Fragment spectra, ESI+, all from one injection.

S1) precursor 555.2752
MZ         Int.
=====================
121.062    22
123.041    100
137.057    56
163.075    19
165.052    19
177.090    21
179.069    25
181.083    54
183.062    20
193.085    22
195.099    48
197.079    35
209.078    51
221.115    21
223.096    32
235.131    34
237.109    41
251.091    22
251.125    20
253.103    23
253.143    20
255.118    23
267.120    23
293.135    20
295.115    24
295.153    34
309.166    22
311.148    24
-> Tentative composition C26H44NaO11+. A better scan would help confirm this. Retention time: 494 s.
Peaks:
- m/z 309.166 C15H26NaO5+
- m/z 293.135 C14H22NaO5+
- m/z 253.143 C14H21O4+
- m/z 253.103 C11H18NaO5+
- m/z 251.091 C13H15O5+
- m/z 223.096 C12H15O4+
- m/z 177.090 C11H13O2+
- m/z 165.052 C7H10NaO3+
- m/z 163.075 C10H11O2+

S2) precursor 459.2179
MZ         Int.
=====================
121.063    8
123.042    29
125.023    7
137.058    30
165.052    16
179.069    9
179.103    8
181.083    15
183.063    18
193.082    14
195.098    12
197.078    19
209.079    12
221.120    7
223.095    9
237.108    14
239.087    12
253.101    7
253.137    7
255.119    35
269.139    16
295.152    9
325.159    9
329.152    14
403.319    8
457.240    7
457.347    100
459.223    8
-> Reads as magnesium adduct ion (MgC16H38N3O8Cl+). Retention time: 495 s.

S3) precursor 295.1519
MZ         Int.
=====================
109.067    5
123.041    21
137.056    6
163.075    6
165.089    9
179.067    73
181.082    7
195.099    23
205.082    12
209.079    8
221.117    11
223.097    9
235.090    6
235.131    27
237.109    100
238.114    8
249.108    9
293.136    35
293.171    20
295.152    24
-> Tentative composition C14H24NaO5+. Retention time: 506 s.
Peaks:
- m/z 249.108 C12H18NaO4+ (C2H6O lost)
- m/z 235.131 C12H20NaO3+ (C2H4O2 lost)
- m/z 221.117 C13H17O3+ (CH7NaO2 lost)
- m/z 205.082 C10H14NaO3+ (C4H10O2 lost)
Chance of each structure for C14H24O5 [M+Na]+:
- 1,2-bis[(4S)-2,2-dimethyl-1,3-dioxolan-4-yl]but-3-en-2-ol, C=CC(O)(CC1COC(C)(C)O1)C1COC(C)(C)O1: 0.16
- none of these: 0.84

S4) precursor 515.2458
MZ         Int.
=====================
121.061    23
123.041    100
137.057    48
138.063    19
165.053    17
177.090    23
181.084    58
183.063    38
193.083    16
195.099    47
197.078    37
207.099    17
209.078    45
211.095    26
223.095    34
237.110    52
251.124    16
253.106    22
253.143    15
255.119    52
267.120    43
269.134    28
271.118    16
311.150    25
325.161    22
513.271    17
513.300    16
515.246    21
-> C23H40NaO11+; most likely C23H40O11 as [M+Na]+. No structure assigned. A better scan would help confirm this. Retention time: 506 s.
Peaks:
- m/z 515.246 C23H40NaO11+ (precursor)
- m/z 325.161 C15H26NaO6+
- m/z 311.150 C16H23O6+
- m/z 271.118 C13H19O6+
- m/z 269.134 C12H22NaO5+
- m/z 253.143 C14H21O4+
- m/z 253.106 C13H17O5+
- m/z 251.124 C12H20NaO4+
- m/z 207.099 C10H16NaO3+
- m/z 165.053 C9H9O3+

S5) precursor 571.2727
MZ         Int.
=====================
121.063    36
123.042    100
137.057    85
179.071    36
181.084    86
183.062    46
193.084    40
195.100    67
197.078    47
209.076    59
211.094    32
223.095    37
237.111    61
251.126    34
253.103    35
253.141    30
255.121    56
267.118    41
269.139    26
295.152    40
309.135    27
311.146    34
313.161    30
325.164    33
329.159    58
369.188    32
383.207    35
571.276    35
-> Tentative formulas, best first: C26H44NaO12+ (score 0.14, explains 95%). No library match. Retention time: 507 s.

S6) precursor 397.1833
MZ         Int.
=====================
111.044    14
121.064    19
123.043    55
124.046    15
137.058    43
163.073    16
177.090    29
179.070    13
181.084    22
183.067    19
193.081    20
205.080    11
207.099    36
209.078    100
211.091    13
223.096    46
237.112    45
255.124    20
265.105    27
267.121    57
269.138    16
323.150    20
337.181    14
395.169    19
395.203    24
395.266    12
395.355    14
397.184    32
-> Tentative composition C18H30NaO8+. A better scan would help confirm this. Retention time: 509 s.
Peaks:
- m/z 397.184 C18H30NaO8+ (precursor)
- m/z 323.150 C17H23O6+ (CH7NaO2 lost)
- m/z 269.138 C14H21O5+
- m/z 265.105 C12H18NaO5+
- m/z 223.096 C12H15O4+
- m/z 207.099 C10H16NaO3+
- m/z 177.090 C11H13O2+
- m/z 163.073 C8H12NaO2+
- m/z 111.044 C6H7O2+

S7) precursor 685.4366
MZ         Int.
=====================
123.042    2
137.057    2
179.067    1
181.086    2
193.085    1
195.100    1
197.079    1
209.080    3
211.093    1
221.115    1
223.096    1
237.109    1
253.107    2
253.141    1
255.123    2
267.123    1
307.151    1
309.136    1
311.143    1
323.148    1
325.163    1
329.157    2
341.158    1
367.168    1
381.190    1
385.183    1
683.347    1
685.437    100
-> The ion is C42H63NaO4P+. Another ion of the same compound would help confirm this. Retention time: 517 s.

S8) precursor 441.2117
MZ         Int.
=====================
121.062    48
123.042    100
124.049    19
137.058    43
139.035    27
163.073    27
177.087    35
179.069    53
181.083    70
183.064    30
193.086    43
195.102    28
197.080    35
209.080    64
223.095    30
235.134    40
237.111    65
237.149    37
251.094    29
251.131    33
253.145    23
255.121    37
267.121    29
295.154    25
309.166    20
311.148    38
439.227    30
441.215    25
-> C20H34NaO9+; most likely C20H34O9 as [M+Na]+. No structure assigned. A better scan would help confirm this. Retention time: 528 s.
Peaks:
- m/z 309.166 C15H26NaO5+
- m/z 237.149 C14H21O3+
- m/z 235.134 C14H19O3+
- m/z 177.087 C9H14NaO2+
- m/z 163.073 C8H12NaO2+
- m/z 139.035 C5H8NaO3+

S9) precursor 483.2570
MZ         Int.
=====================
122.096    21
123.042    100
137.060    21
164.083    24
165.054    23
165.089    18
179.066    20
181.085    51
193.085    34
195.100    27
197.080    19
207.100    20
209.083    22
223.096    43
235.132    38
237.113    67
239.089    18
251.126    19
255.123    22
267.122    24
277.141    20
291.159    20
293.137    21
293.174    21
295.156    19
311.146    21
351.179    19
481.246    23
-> Tentative composition C23H40NaO9+. A better scan would help confirm this. Retention time: 529 s.
Peaks:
- m/z 351.179 C17H28NaO6+
- m/z 293.174 C17H25O4+
- m/z 293.137 C14H22NaO5+
- m/z 277.141 C14H22NaO4+
- m/z 235.132 C14H19O3+
- m/z 223.096 C12H15O4+
- m/z 165.089 C8H14NaO2+
- m/z 165.054 C9H9O3+

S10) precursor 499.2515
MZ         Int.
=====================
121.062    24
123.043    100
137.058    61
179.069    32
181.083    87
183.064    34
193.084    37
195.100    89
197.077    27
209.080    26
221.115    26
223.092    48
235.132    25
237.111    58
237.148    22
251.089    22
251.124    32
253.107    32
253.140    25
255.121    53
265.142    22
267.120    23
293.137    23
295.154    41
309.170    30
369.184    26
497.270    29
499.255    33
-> Tentative composition C23H40NaO10+. Retention time: 532 s.
Peaks:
- m/z 499.255 C23H40NaO10+ (precursor)
- m/z 309.170 C17H25O5+
- m/z 293.137 C14H22NaO5+
- m/z 253.140 C12H22NaO4+
- m/z 253.107 C13H17O5+
- m/z 251.124 C12H20NaO4+
- m/z 237.148 C14H21O3+
- m/z 223.092 C10H16NaO4+

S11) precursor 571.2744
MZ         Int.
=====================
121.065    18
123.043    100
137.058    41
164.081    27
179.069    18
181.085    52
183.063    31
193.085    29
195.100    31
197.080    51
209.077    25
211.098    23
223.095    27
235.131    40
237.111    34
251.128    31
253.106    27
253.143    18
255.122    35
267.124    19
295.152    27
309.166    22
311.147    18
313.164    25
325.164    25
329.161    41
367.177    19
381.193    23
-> Tentative formulas, best first: C26H44NaO12+ (score 0.09, explains 100%). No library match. Retention time: 537 s.

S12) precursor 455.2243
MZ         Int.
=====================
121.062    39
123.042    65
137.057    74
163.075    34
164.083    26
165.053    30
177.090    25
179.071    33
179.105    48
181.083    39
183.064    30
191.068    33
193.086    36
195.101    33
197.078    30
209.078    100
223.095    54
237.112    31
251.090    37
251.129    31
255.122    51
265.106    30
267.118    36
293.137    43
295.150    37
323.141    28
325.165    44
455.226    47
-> C21H36NaO9+; most likely C21H36O9 as [M+Na]+. No structure assigned. A better scan would help confirm this. Retention time: 539 s.
Peaks:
- m/z 455.226 C21H36NaO9+ (precursor)
- m/z 325.165 C17H25O6+
- m/z 293.137 C14H22NaO5+
- m/z 265.106 C12H18NaO5+
- m/z 251.129 C14H19O4+
- m/z 251.090 C11H16NaO5+
- m/z 191.068 C9H12NaO3+
- m/z 177.090 C11H13O2+
- m/z 163.075 C10H11O2+

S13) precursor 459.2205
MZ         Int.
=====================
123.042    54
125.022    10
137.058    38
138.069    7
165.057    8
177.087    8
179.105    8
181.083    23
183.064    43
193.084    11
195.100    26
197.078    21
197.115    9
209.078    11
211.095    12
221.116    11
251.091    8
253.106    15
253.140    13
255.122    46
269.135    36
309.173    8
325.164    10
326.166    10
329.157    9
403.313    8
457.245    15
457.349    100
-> Reads as magnesium adduct ion (MgC16H38N3O8Cl+). Retention time: 540 s.

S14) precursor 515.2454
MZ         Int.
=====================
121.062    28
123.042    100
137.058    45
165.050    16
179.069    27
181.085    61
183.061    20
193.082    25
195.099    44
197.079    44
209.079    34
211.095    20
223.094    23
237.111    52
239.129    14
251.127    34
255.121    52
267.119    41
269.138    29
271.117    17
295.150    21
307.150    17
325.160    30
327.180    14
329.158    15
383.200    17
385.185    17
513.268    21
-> Tentative composition C21H35N6O9+. The call may need more than this one scan. Retention time: 541 s.
Peaks:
- m/z 165.050 C4H9N2O5+

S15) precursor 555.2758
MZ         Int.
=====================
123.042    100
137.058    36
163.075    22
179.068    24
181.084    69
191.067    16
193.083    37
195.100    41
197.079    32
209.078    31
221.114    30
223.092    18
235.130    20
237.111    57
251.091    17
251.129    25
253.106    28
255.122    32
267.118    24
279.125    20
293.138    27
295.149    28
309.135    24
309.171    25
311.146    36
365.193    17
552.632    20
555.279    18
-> Tentative formulas, best first: C26H44NaO11+ (score 0.11, explains 100%). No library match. Retention time: 543 s.

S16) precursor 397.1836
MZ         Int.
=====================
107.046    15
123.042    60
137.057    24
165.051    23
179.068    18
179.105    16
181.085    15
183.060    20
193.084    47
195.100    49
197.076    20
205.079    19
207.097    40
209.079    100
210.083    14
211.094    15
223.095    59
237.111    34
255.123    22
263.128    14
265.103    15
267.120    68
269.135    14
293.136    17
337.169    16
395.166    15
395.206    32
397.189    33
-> C20H29O8+; most likely C20H28O8 as [M+H]+. No structure assigned. A better scan would help confirm this. Retention time: 548 s.
Peaks:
- m/z 397.189 C20H29O8+ (precursor)
- m/z 293.136 C16H21O5+
- m/z 263.128 C15H19O4+
- m/z 223.095 C12H15O4+
- m/z 179.105 C11H15O2+
Chance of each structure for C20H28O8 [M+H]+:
- COC(=O)C=CC(=O)OC1OC2OC3(C)CCC4C(C)CCC(C1C)C24OO3: 0.28
- none of these: 0.72

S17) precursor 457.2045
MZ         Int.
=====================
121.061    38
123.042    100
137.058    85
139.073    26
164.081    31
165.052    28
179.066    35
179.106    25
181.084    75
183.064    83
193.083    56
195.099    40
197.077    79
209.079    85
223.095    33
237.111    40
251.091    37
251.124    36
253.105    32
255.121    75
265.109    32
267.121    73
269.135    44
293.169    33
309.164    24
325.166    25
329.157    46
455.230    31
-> C20H34NaO10+; most likely C20H34O10 as [M+Na]+. No structure assigned. A better scan would help confirm this. Retention time: 548 s.
Peaks:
- m/z 325.166 C17H25O6+
- m/z 309.164 C15H26NaO5+
- m/z 269.135 C12H22NaO5+
- m/z 251.124 C12H20NaO4+
- m/z 251.091 C13H15O5+
- m/z 179.106 C11H15O2+
- m/z 165.052 C7H10NaO3+
- m/z 139.073 C6H12NaO2+

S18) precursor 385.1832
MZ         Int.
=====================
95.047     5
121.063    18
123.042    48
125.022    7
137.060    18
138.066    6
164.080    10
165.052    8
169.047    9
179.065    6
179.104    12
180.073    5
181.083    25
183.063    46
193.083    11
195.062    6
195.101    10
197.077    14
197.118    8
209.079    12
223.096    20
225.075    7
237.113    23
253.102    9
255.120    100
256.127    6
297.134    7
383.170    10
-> Tentative composition C17H30NaO8+. Retention time: 549 s.
Peaks:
- m/z 297.134 C15H21O6+ (C2H9NaO2 lost)
- m/z 253.102 C11H18NaO5+
- m/z 225.075 C9H14NaO5+
- m/z 197.118 C11H17O3+
- m/z 195.062 C8H12NaO4+
- m/z 179.104 C9H16NaO2+
- m/z 169.047 C6H10NaO4+
- m/z 165.052 C7H10NaO3+
- m/z 125.022 C4H6NaO3+
- m/z 95.047 C4H8NaO+

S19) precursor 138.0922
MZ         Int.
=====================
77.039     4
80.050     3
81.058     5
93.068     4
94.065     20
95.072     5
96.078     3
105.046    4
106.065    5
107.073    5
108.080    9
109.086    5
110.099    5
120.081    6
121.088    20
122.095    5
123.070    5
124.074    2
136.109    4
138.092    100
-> C8H12NO+; most likely C8H11NO as [M+H]+. No structure assigned. Retention time: 552 s.
Peaks:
- m/z 138.092 C8H12NO+ (precursor)
- m/z 120.081 C8H10N+ (H2O lost)
- m/z 108.080 C7H10N+ (CH2O lost)
- m/z 106.065 C7H8N+ (CH4O lost)
- m/z 94.065 C6H8N+ (C2H4O lost)
- m/z 80.050 C5H6N+ (C3H6O lost)
- m/z 77.039 C6H5+ (C2H7NO lost)

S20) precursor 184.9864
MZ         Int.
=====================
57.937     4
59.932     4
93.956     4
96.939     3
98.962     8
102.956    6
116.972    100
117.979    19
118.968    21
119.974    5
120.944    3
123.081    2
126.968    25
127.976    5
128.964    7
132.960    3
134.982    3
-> Reads as inorganic or metal-containing ion. Retention time: 561 s.

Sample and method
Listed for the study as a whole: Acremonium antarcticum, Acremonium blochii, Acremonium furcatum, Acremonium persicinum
MS platform: impact HD
Preparation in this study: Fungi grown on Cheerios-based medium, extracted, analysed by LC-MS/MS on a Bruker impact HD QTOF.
Medium: Cheerios-based medium
Method: LC-MS/MS, Bruker impact HD
Title: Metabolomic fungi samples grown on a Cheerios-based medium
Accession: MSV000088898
